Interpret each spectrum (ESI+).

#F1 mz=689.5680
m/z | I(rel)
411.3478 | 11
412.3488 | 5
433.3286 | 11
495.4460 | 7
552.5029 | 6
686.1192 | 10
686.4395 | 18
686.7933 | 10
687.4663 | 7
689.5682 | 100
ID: Ion formula probably C41H78NaO6+. It comes off at 11.9 min.

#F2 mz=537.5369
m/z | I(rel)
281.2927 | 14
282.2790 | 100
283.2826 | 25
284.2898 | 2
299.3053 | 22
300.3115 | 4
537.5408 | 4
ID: Tentatively N-[2-(hexadecanoylamino)ethyl]hexadecanamide, CCCCCCCCCCCCCCCC(=O)NCCNC(=O)CCCCCCCCCCCCCCC or a related isomer (C34H68N2O2, [M+H]+). Class: Fatty Acyls. It comes off at 12.0 min.
Peak assignments: 299.3053: C18H39N2O+; 282.2790: C18H36NO+; 281.2927: C18H37N2+
Chance of each structure for C34H68N2O2 [M+H]+: N-[2-(hexadecanoylamino)ethyl]hexadecanamide, CCCCCCCCCCCCCCCC(=O)NCCNC(=O)CCCCCCCCCCCCCCC 68%; not listed 32%

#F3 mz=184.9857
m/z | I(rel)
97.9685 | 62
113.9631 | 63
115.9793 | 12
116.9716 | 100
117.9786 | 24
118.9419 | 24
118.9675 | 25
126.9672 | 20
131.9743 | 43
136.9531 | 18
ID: Likely inorganic or metal-containing ion. It comes off at 13.3 min.

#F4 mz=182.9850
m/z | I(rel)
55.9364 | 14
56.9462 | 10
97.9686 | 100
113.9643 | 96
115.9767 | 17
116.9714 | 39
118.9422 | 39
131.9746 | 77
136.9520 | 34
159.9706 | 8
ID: Likely inorganic or metal-containing ion. It comes off at 13.4 min.

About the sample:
Source given for the study: food metagenome
Mass spectrometer: maXis
Preparation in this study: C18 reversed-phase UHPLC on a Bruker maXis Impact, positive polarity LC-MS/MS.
Method: maXis Impact C18 RP-UHPLC positive mode
Material: dijon mustard
Setting: food
Title: GFOP CMI workshop test data
